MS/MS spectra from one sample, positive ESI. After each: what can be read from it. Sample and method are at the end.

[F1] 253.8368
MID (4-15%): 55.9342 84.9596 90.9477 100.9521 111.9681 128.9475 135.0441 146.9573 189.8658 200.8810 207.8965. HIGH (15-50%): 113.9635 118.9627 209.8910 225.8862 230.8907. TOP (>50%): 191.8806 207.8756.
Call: Likely inorganic or metal-containing ion. Observed at 18.6 min.

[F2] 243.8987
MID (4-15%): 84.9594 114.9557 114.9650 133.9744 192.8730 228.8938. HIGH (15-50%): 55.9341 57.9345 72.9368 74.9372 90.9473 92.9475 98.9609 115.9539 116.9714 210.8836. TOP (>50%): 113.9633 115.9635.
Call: Likely inorganic or metal-containing ion. Observed at 18.5 min.

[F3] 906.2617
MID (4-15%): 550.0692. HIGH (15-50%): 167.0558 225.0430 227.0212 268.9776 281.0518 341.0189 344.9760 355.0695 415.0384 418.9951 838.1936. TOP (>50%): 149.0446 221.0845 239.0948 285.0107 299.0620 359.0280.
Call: Mass differences fit C5H8 to 838.1936. By mass alone: 167.0558 C6H7N4O2+. Observed at 18.4 min.

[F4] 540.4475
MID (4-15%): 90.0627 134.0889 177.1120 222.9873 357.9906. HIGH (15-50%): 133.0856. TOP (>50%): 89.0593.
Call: Ion C28H62NO8+, likely [M+NH4]+ of C28H58O8; structure open. Observed at 18.1 min.
Candidates for C28H58O8 [M+NH4]+, with the chance of each: 21% CCCCCCCCCCCCCCOCCOCCOCCOCCOCCOCCOCCO; 8% CCCCCCCCCCCCC(C)OCCOCCOCCOCCOCCOCCOCCO (in silico); 71% other

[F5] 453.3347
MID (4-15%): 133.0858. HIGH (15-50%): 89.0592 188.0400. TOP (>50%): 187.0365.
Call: Ion C28H46NaO3+, likely [M+Na]+ of C28H46O3; structure open. This ion alone may not settle the call. Observed at 18.3 min.
Peak formulas, by exact mass: m/z 187.0365 C9H8NaO3+

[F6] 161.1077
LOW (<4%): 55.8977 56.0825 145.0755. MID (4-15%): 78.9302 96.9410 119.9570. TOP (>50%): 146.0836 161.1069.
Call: Ion C10H13N2+, likely [M+H]+ of C10H12N2; structure open. Observed at 15.5 min.
Peak formulas, by exact mass: m/z 146.0836 C9H10N2+•; m/z 161.1069 C10H13N2+ (precursor)

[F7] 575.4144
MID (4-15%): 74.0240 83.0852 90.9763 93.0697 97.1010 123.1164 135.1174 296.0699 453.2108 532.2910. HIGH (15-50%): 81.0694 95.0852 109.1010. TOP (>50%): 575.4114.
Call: Ion C29H60NaO9+, likely [M+Na]+ of C29H60O9; structure open. This ion alone may not settle the call. Observed at 18.5 min.
Peak formulas, by exact mass: m/z 81.0694 C6H9+; m/z 83.0852 C6H11+; m/z 93.0697 C7H9+; m/z 95.0852 C7H11+; m/z 97.1010 C7H13+; m/z 109.1010 C8H13+; m/z 123.1164 C9H15+; m/z 135.1174 C10H15+; m/z 575.4114 C29H60NaO9+ (precursor)

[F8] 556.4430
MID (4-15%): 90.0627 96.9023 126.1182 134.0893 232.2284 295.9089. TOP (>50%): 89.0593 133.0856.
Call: Tentatively Octaethylene glycol monododecyl ether, CCCCCCCCCCCCOCCOCCOCCOCCOCCOCCOCCOCCO or a related isomer (C28H58O9, [M+NH4]+). Likely class: Organooxygen compounds. Observed at 17.4 min.
Peak formulas, by exact mass: m/z 89.0593 C4H9O2+; m/z 133.0856 C6H13O3+
Candidates for C28H58O9 [M+NH4]+, with the chance of each: 41% Octaethylene glycol monododecyl ether, CCCCCCCCCCCCOCCOCCOCCOCCOCCOCCOCCOCCO; 59% other

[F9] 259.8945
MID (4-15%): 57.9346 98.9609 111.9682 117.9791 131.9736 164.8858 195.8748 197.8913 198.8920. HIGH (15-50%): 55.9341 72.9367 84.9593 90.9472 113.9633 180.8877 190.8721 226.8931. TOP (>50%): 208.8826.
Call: Likely inorganic or metal-containing ion. Observed at 18.7 min.

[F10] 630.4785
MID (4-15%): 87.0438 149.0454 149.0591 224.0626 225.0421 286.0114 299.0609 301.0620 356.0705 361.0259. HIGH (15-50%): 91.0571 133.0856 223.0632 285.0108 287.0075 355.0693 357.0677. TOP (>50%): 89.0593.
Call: Ion formula probably C31H68NO11+. Observed at 16.1 min.

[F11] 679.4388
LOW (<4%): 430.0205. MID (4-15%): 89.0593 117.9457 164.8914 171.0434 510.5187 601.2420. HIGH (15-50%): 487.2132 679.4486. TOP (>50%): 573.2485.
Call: Ion formula probably C33H68KO11+. This ion alone may not settle the call. Much of the strong signal is not assigned to this ion. Observed at 15.9 min.

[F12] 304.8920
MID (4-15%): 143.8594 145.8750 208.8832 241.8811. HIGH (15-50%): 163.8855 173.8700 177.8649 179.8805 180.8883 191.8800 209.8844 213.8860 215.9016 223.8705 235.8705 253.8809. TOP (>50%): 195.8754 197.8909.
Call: Likely inorganic or metal-containing ion. Observed at 18.8 min.

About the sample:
Species: Piper nigrum
Method: Orbitrap ID-X, LC-MS/MS
Dataset: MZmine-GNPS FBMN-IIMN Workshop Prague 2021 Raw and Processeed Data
Keywords: Workshop, Test-Data, Non-targeted LC-MS/MS, Pepper
Accession: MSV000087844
